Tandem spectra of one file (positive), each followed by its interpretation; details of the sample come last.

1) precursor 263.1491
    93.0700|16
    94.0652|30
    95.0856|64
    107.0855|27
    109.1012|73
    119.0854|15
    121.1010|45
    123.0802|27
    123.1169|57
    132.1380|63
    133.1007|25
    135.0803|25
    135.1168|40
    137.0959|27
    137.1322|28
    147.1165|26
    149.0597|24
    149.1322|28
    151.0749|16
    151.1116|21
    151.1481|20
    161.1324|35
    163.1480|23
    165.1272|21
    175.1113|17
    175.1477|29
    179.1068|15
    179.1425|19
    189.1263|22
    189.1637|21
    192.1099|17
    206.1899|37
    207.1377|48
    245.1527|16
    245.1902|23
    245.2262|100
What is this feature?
Low-mass fragments fit 132.1380 C7H18NO+, 123.1169 C9H15+, 109.1012 C8H13+, 95.0856 C7H11+, 94.0652 C6H8N+. No confident formula. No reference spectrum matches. Retention time: 16.1 min.

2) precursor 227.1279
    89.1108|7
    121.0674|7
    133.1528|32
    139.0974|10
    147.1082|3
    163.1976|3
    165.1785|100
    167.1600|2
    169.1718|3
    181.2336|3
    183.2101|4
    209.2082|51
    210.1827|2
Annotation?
The ion is C12H19O4+. A better scan would help confirm this. Some main peaks are unassigned, so the spectrum may be mixed. Retention time: 16.1 min.

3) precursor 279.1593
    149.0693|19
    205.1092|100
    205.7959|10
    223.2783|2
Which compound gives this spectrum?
Ion formula probably C16H23O4+. A better scan would help confirm this. Some main peaks are unassigned, so the spectrum may be mixed. Retention time: 16.2 min.

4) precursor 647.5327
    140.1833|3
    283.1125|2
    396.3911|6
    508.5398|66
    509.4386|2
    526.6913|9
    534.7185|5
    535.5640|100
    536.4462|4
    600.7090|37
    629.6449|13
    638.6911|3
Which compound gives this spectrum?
Reads as inorganic or metal-containing ion. Estimated probability 0.80. Retention time: 16.2 min.

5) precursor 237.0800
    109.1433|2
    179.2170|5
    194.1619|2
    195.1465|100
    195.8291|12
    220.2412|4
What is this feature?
Ion formula probably C10H13N4OS+. A better scan would help confirm this. Some main peaks are unassigned, so the spectrum may be mixed. Retention time: 16.2 min.

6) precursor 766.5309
    115.0755|10 <C6H11O2+>
    117.0909|4
    121.0649|15 <C8H9O+>
    131.0703|10 <C6H11O3+>
    133.0860|100 <C6H13O3+>
    135.0805|3
    147.0804|17 <C10H11O+>
    149.0960|7 <C10H13O+>
    163.1117|6 <C11H15O+>
    165.0909|15 <C10H13O2+>
    167.1071|3
    175.0962|6 <C8H15O4+>
    177.1119|21 <C8H17O4+>
    191.1061|5 <C12H15O2+>
    193.1222|4 <C12H17O2+>
    209.1172|6 <C12H17O3+>
    211.1328|2
    221.1388|2
    245.1892|2
    247.2055|55 <C17H27O+>
    273.2215|8 <C19H29O+>
    289.2524|4
    291.2318|71 <C19H31O2+>
    317.2476|2
    335.2572|3
What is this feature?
Tentatively CCCCCCCCCc1ccc(OCCOCCOCCOCCOCCOCCOCCOCCOCCOCCOCCOCCO)cc1 or a related isomer (C39H72O13, [M+NH4]+). Likely class: Phenol ethers. Estimated probability 0.53. Retention time: 16.3 min.
Candidates for C39H72O13 [M+NH4]+, with the chance of each: CCCCCCCCCc1ccc(OCCOCCOCCOCCOCCOCCOCCOCCOCCOCCOCCOCCO)cc1, p=36%; CCC(C)CCC(CC)c1ccc(OCCOCCOCCOCCOCCOCCOCCOCCOCCOCCOCCOCCO)cc1, p=4%; CCCCCCC(C)(C)c1ccc(OCCOCCOCCOCCOCCOCCOCCOCCOCCOCCOCCOCCO)cc1, p=3%; other, p=57%

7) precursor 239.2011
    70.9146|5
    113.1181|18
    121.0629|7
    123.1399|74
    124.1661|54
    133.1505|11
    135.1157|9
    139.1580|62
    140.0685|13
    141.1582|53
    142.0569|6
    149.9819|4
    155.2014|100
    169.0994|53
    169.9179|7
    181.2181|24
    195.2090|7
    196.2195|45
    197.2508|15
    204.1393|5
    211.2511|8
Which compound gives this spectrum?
Ion formula probably C15H27O2+. A better scan would help confirm this. Some main peaks are unassigned, so the spectrum may be mixed. Retention time: 16.3 min.

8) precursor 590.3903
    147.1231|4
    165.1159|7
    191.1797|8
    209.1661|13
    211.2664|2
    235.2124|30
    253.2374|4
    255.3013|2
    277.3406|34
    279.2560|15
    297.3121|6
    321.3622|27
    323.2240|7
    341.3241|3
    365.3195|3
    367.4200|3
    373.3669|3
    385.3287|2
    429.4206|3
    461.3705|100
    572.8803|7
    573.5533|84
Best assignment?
The ion is C30H56NO10+. A better scan would help confirm this. Some main peaks are unassigned, so the spectrum may be mixed. Retention time: 16.4 min.

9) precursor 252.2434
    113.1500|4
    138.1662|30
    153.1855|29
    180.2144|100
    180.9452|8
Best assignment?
The ion is C15H30N3+. A better scan would help confirm this. Some main peaks are unassigned, so the spectrum may be mixed. Retention time: 16.4 min.

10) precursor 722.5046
    117.0911|2
    121.0647|17 <C8H9O+>
    131.0703|10 <C6H11O3+>
    133.0859|100 <C6H13O3+>
    135.0806|2
    147.0804|16 <C10H11O+>
    149.0959|7 <C10H13O+>
    163.1118|4 <C11H15O+>
    165.0908|18 <C10H13O2+>
    167.1066|3
    175.0963|5 <C8H15O4+>
    177.1119|21 <C8H17O4+>
    191.1064|5 <C12H15O2+>
    193.1220|4 <C12H17O2+>
    209.1167|6 <C12H17O3+>
    211.1331|3
    221.1381|3
    247.2054|52 <C17H27O+>
    273.2211|8 <C19H29O+>
    289.2530|4
    291.2317|73 <C19H31O2+>
    335.2588|3
Annotation?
Tentatively CCCCCCCCCc1ccc(OCCOCCOCCOCCOCCOCCOCCOCCOCCOCCOCCO)cc1 or a related isomer (C37H68O12, [M+NH4]+). Likely class: Phenol ethers. Estimated probability 0.53. Retention time: 16.5 min.
Candidates for C37H68O12 [M+NH4]+, with the chance of each: CCCCCCCCCc1ccc(OCCOCCOCCOCCOCCOCCOCCOCCOCCOCCOCCO)cc1, p=39%; CCCCCCC(C)(C)c1ccc(OCCOCCOCCOCCOCCOCCOCCOCCOCCOCCOCCO)cc1, p=5%; CCC(C)CCC(CC)c1ccc(OCCOCCOCCOCCOCCOCCOCCOCCOCCOCCOCCO)cc1, p=5%; CCCCCC(C)(CC)c1ccc(OCCOCCOCCOCCOCCOCCOCCOCCOCCOCCOCCO)cc1, p=4%; other, p=47%

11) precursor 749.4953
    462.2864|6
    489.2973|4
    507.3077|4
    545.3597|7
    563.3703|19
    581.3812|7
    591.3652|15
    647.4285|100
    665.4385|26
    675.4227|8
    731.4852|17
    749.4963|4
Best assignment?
Precursor loses H2O to 731.4852. Tentative formulas, best first: C44H70NaO8+ 0.36; C41H69N2O10+ 0.15. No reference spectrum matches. Retention time: 16.5 min.

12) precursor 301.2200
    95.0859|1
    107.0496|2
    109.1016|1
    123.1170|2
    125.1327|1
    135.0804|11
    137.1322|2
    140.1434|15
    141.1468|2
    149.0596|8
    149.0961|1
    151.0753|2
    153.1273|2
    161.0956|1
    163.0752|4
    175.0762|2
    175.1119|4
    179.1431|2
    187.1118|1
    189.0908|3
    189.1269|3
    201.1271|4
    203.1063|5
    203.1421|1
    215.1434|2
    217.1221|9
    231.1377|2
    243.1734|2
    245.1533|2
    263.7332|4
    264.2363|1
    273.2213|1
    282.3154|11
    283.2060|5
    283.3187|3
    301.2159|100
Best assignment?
Low-mass fragments fit 137.1322 C10H17+, 125.1327 C9H17+, 123.1170 C9H15+, 109.1016 C8H13+, 95.0859 C7H11+. No confident formula. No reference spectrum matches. Retention time: 16.6 min.

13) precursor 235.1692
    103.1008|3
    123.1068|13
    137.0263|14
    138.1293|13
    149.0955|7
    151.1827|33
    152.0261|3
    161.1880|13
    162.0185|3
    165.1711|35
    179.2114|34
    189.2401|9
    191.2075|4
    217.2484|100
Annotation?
The ion is C15H23O2+. A better scan would help confirm this. Some main peaks are unassigned, so the spectrum may be mixed. Retention time: 16.6 min.

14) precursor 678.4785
    103.0390|3
    121.0648|19 <C8H9O+>
    131.0703|8 <C6H11O3+>
    133.0859|100 <C6H13O3+>
    135.0806|3
    147.0804|14 <C10H11O+>
    149.0231|3
    149.0960|6 <C10H13O+>
    163.1114|5 <C11H15O+>
    165.0909|21 <C10H13O2+>
    167.1067|2
    175.0967|4
    177.1120|20 <C8H17O4+>
    191.1065|5 <C12H15O2+>
    193.0491|4
    193.1216|4
    209.1170|9 <C12H17O3+>
    211.1325|3
    221.1388|3
    247.2054|50 <C17H27O+>
    273.2212|9 <C19H29O+>
    289.2523|4
    291.2317|72 <C19H31O2+>
    335.2577|4 <C21H35O3+>
    661.2263|5
Identity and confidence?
Tentatively CCCCCCCCCc1ccc(OCCOCCOCCOCCOCCOCCOCCOCCOCCOCCO)cc1 or a related isomer (C35H64O11, [M+NH4]+). Likely class: Phenol ethers. Estimated probability 0.53. Retention time: 16.7 min.
Candidates for C35H64O11 [M+NH4]+, with the chance of each: CCCCCCCCCc1ccc(OCCOCCOCCOCCOCCOCCOCCOCCOCCOCCO)cc1, p=34%; CC(C)CC(C)CC(C)c1ccc(OCCOCCOCCOCCOCCOCCOCCOCCOCCOCCO)cc1, p=6%; CCC(C)CCC(CC)c1ccc(OCCOCCOCCOCCOCCOCCOCCOCCOCCOCCO)cc1, p=6%; CCCCCCC(C)(C)c1ccc(OCCOCCOCCOCCOCCOCCOCCOCCOCCOCCO)cc1, p=4%; CC(C)CCCCCCc1ccc(OCCOCCOCCOCCOCCOCCOCCOCCOCCOCCO)cc1, p=3%; other, p=47%

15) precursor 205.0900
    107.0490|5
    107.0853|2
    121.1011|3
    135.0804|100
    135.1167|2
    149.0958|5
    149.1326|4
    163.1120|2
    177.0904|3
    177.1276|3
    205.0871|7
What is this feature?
Tentative formulas, best first: C9H17O3S+ 0.10. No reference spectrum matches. Retention time: 16.7 min.

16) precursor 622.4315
    90.0296|3
    101.0596|4
    121.0644|4
    133.0858|5
    135.0804|44 <C9H11O+>
    151.0157|10
    173.0958|27 <C12H13O+>
    175.1116|5 <C12H15O+>
    184.0729|4
    184.0954|3
    191.1075|8 <C12H15O2+>
    201.1263|5 <C14H17O+>
    235.1311|6 <C14H19O3+>
    247.2063|3
    253.1430|16 <C14H21O4+>
    283.0188|16
    284.0209|5
    305.1533|4 <C21H21O2+>
    309.2060|100 <C18H29O4+>
    310.8131|3
    323.2578|17 <C20H35O3+>
    340.2919|7
    369.8730|3
    378.2368|4
    434.1895|3
    510.1500|5
    510.7233|4
    517.2747|3
    566.2177|11
    608.0228|4
Best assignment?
C35H60NO8+; most likely C35H56O8 as [M+NH4]+. No structure assigned. Likely class: Benzene and substituted derivatives. Estimated probability 0.89. Retention time: 16.7 min.

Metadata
Sample origin: Homo sapiens
Instrument: LTQ Orbitrap Velos
This injection: time: 0 h; method: lipidomics LC-MS/MS positive mode, HSS T3 column, LTQ Orbitrap Velos; treatment: icMERS-CoV infection; material: primary human airway epithelial cells
Data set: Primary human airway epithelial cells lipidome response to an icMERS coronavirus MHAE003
